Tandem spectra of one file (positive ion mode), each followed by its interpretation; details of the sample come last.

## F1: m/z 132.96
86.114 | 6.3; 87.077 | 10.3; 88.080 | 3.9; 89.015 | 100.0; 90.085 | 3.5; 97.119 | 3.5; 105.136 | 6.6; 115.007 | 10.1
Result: Likely inorganic or metal-containing ion. This scan alone may not settle the call. Estimated probability 0.78. Observed at 5.8 min.

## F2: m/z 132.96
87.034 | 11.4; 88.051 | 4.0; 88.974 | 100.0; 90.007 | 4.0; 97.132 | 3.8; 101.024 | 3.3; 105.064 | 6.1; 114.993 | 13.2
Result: Likely inorganic or metal-containing ion. This scan alone may not settle the call. Estimated probability 0.78. Observed at 5.8 min.

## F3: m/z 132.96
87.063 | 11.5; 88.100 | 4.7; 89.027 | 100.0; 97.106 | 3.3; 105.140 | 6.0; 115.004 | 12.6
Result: Likely inorganic or metal-containing ion. This scan alone may not settle the call. Estimated probability 0.78. Observed at 5.9 min.

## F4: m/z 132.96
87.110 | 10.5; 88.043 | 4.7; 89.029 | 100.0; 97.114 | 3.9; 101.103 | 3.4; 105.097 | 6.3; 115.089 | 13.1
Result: Likely inorganic or metal-containing ion. This scan alone may not settle the call. Estimated probability 0.78. Observed at 5.9 min.

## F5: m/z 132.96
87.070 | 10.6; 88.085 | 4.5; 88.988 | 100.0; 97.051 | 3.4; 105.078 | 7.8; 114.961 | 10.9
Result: Likely inorganic or metal-containing ion. This scan alone may not settle the call. Estimated probability 0.78. Observed at 5.9 min.

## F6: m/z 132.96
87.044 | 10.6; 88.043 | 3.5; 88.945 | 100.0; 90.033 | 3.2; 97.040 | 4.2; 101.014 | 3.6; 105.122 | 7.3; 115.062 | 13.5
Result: Likely inorganic or metal-containing ion. This scan alone may not settle the call. Estimated probability 0.78. Observed at 5.9 min.

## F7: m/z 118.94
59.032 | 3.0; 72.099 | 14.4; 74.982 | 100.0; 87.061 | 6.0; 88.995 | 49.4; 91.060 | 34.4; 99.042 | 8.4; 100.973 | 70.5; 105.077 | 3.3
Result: Likely inorganic or metal-containing ion. This scan alone may not settle the call. Estimated probability 0.78. Observed at 5.9 min.

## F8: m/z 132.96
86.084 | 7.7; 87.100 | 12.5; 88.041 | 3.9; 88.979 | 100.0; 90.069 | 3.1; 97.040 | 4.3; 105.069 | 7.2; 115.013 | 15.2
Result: Likely inorganic or metal-containing ion. This scan alone may not settle the call. Estimated probability 0.78. Observed at 5.9 min.

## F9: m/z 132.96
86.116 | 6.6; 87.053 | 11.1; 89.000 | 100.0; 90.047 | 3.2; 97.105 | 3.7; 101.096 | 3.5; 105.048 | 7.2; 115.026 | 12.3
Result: Likely inorganic or metal-containing ion. This scan alone may not settle the call. Estimated probability 0.78. Observed at 5.9 min.

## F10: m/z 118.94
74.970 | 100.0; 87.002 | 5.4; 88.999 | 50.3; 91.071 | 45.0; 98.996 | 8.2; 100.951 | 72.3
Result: Likely inorganic or metal-containing ion. This scan alone may not settle the call. Estimated probability 0.78. Observed at 6.0 min.

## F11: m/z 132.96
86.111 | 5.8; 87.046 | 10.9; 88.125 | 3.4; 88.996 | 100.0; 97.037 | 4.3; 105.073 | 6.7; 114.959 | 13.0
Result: Likely inorganic or metal-containing ion. This scan alone may not settle the call. Estimated probability 0.78. Observed at 6.0 min.

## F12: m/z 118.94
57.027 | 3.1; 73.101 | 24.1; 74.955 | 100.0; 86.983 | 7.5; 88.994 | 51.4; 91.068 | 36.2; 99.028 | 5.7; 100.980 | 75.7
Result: Likely inorganic or metal-containing ion. This scan alone may not settle the call. Estimated probability 0.78. Observed at 6.0 min.

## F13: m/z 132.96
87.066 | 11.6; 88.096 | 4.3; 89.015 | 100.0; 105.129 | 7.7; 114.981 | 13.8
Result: Likely inorganic or metal-containing ion. This scan alone may not settle the call. Estimated probability 0.78. Observed at 6.0 min.

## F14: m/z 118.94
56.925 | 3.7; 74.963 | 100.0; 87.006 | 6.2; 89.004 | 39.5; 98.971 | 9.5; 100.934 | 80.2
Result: Likely inorganic or metal-containing ion. Estimated probability 0.65. Observed at 6.0 min.

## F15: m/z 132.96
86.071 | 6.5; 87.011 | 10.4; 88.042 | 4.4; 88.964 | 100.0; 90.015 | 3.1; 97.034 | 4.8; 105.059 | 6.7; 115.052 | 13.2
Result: Likely inorganic or metal-containing ion. This scan alone may not settle the call. Estimated probability 0.78. Observed at 6.0 min.

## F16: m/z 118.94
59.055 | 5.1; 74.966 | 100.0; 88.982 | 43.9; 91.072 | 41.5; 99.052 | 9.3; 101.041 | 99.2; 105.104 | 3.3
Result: Likely inorganic or metal-containing ion. This scan alone may not settle the call. Estimated probability 0.78. Observed at 6.0 min.

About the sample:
Mass spectrometer: LTQ Orbitrap Velos (Thermo Scientific)
Preparation in this study: Plasma extraction, reverse phase LC-MS on LTQ Orbitrap Velos, positive electrospray ionization, two analytical batches with pooled QC injections.
Sample metadata: run type: pooled QC
Study: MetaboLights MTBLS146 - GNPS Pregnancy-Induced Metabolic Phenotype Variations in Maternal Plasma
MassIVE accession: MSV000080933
